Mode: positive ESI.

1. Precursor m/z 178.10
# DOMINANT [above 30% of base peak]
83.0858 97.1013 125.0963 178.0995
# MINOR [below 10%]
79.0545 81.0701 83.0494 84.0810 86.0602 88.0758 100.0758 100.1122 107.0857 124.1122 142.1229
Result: By mass alone: 142.1229 C8H16NO+, 125.0963 C8H13O+, 107.0857 C8H11+, 100.1122 C6H14N+, 100.0758 C5H10NO+, 97.1013 C7H13+, 86.0602 C4H8NO+, 83.0858 C6H11+. Elutes at 6.6 min.

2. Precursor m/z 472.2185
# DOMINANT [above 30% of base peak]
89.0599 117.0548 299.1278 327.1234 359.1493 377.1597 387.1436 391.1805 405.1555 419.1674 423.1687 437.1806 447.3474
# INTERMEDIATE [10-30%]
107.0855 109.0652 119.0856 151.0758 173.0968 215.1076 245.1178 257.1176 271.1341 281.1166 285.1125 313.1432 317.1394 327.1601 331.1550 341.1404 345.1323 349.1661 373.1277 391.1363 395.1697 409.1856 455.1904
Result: By mass alone: 151.0758 C9H11O2+, 119.0856 C9H11+, 117.0548 C5H9O3+, 109.0652 C7H9O+, 107.0855 C8H11+, 89.0599 C4H9O2+. Elutes at 6.6 min.

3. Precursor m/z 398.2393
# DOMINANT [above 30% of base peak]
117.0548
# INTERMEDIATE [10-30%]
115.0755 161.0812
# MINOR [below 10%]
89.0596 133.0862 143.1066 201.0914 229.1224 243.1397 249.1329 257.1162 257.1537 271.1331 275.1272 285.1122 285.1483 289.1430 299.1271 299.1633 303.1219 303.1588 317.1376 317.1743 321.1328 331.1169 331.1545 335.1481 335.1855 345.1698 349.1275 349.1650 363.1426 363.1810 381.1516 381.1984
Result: By mass alone: 161.0812 C7H13O4+, 143.1066 C8H15O2+, 117.0548 C5H9O3+, 115.0755 C6H11O2+. Elutes at 6.7 min.

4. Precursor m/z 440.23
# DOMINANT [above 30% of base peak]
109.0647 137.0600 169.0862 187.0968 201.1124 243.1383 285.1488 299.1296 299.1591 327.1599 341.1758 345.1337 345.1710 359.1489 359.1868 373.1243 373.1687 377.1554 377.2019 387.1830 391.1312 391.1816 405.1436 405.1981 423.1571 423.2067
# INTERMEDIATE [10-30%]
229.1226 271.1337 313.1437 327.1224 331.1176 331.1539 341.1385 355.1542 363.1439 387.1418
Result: By mass alone: 137.0600 C8H9O2+, 109.0647 C7H9O+. Elutes at 6.7 min.

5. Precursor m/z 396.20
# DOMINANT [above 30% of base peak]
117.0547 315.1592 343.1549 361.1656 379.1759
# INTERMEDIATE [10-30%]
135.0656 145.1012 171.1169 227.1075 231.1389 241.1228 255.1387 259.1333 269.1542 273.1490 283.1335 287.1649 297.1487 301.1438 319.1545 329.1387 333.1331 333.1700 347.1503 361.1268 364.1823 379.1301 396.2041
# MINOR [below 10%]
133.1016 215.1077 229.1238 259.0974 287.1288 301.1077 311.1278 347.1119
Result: By mass alone: 171.1169 C13H15+, 145.1012 C11H13+, 135.0656 C5H11O4+, 133.1016 C10H13+, 117.0547 C5H9O3+. Elutes at 6.7 min.

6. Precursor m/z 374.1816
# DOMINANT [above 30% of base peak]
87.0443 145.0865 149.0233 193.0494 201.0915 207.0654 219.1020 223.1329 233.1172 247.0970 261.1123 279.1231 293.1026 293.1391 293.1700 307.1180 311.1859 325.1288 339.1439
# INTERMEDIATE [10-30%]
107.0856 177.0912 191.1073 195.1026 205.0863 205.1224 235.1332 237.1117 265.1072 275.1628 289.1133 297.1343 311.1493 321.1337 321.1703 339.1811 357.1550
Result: By mass alone: 149.0233 C8H5O3+, 145.0865 C7H13O3+, 107.0856 C8H11+, 87.0443 C4H7O2+. Elutes at 6.7 min.

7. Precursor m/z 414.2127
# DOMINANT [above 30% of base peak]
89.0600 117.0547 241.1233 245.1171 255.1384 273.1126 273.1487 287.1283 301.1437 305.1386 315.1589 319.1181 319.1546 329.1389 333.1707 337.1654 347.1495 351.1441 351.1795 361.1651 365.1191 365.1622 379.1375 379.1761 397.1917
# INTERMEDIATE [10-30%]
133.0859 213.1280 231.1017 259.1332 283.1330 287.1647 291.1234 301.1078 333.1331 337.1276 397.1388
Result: By mass alone: 133.0859 C6H13O3+, 117.0547 C5H9O3+, 89.0600 C4H9O2+. Elutes at 6.6 min.

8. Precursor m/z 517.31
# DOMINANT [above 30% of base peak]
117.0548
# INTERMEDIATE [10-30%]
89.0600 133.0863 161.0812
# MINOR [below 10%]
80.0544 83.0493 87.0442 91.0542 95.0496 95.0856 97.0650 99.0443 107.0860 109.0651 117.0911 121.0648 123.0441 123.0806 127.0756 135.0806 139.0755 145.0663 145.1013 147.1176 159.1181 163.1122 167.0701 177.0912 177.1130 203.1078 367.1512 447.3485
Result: By mass alone: 161.0812 C7H13O4+, 133.0863 C6H13O3+, 117.0548 C5H9O3+, 89.0600 C4H9O2+, 87.0442 C4H7O2+. Elutes at 6.7 min.

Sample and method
Source given for the study: environmental samples
Mass spectrometer: Q Exactive
Material: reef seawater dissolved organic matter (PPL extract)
Setting: coral reef, Moorea
Extract: solid-phase extraction (PPL)
Title: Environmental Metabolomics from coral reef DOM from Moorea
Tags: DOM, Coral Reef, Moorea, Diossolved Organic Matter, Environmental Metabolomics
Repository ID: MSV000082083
